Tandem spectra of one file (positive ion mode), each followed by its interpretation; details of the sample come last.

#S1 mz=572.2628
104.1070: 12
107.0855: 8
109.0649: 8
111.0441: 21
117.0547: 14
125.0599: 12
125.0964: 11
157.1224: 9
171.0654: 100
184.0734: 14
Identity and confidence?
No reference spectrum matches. Ranked ion formulas (unconfirmed): C27H43NO10P+, score 0.62. Under C27H43NO10P+: assigned ions: 184.0734 C5H15NO4P+, 171.0654 C8H11O4+, 157.1224 C9H17O2+, 125.0964 C8H13O+, 125.0599 C7H9O2+, 117.0547 C5H9O3+, 111.0441 C6H7O2+, 109.0649 C7H9O+, 107.0855 C8H11+, 104.1070 C5H14NO+. Retention time: 540 s.

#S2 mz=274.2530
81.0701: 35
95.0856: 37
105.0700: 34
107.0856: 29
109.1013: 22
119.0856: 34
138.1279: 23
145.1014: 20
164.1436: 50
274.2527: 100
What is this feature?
Likely formula C19H31N ([M+H]+, ion C19H32N+). Confidence 0.74. Retention time: 529 s.
Peak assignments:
  274.2527 C19H32N+ precursor
  164.1436 C11H18N+ (loss of C8H14)
  145.1014 C11H13+ (loss of C8H19N)
  138.1279 C9H16N+ (loss of C10H16)
  119.0856 C9H11+ (loss of C10H21N)
  109.1013 C8H13+ (loss of C11H19N)
  107.0856 C8H11+ (loss of C11H21N)
  105.0700 C8H9+ (loss of C11H23N)
  95.0856 C7H11+ (loss of C12H21N)
  81.0701 C6H9+ (loss of C13H23N)

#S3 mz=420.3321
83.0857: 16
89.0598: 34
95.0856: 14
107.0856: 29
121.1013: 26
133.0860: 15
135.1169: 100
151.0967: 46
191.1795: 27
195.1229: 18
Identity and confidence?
Likely formula C22H42O6 ([M+NH4]+, ion C22H46NO6+). Confidence 0.77. Retention time: 577 s.
Peak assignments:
  195.1229 C8H19O5+
  191.1795 C14H23+
  151.0967 C6H15O4+
  135.1169 C10H15+
  121.1013 C9H13+
  107.0856 C8H11+
  95.0856 C7H11+
  83.0857 C6H11+

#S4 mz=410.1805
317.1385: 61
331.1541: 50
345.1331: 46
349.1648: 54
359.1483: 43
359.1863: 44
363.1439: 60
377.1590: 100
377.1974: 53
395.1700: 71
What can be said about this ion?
Likely calcium adduct ion: CaC15H31N4O5Na+. Confidence 0.66. Retention time: 408 s.

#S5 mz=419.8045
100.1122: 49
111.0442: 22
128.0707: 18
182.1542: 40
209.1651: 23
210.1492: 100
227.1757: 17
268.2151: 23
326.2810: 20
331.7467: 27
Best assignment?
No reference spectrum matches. Formula: undetermined. Low-mass fragments fit 128.0707 C6H10NO2+, 111.0442 C6H7O2+, 100.1122 C6H14N+. Retention time: 347 s.

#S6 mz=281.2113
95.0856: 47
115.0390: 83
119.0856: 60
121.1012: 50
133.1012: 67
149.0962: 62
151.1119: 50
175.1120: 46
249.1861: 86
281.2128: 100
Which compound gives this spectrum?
Ion formula C17H29O3+; adduct and structure open. Confidence 1.00. Retention time: 579 s.
Peak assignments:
  281.2128 C17H29O3+ precursor
  151.1119 C10H15O+ (loss of C7H14O2)
  149.0962 C10H13O+ (loss of C7H16O2)
  133.1012 C10H13+ (loss of C7H16O3)
  121.1012 C9H13+ (loss of C8H16O3)
  119.0856 C9H11+ (loss of C8H18O3)
  115.0390 C5H7O3+ (loss of C12H22)
  95.0856 C7H11+ (loss of C10H18O3)

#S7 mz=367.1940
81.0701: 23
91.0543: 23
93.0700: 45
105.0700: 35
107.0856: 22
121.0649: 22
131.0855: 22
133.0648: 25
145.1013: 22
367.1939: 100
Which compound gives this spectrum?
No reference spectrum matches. Ranked ion formulas (unconfirmed): C20H31O4S+, score 0.88. The first would be C20H30O4S as [M+H]+. Under C20H31O4S+: fragments: 145.1013 C11H13+, 133.0648 C9H9O+, 131.0855 C10H11+, 121.0649 C8H9O+, 107.0856 C8H11+, 105.0700 C8H9+, 93.0700 C7H9+, 91.0543 C7H7+, 81.0701 C6H9+. Retention time: 540 s.

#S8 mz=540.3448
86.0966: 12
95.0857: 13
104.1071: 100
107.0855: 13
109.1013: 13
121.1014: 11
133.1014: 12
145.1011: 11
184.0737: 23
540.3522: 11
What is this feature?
Ion formula C29H51NO6P+; adduct and structure open. This scan alone may not settle the call. Confidence 0.94. Retention time: 585 s.
Peak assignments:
  184.0737 C5H15NO4P+
  145.1011 C11H13+
  133.1014 C10H13+
  121.1014 C9H13+
  109.1013 C8H13+
  107.0855 C8H11+
  104.1071 C5H14NO+
  95.0857 C7H11+
  86.0966 C5H12N+

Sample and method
Source given for the study: Ocean Environmental Samples
Acquired on: Q Exactive
Sample metadata: method: Q Exactive
Data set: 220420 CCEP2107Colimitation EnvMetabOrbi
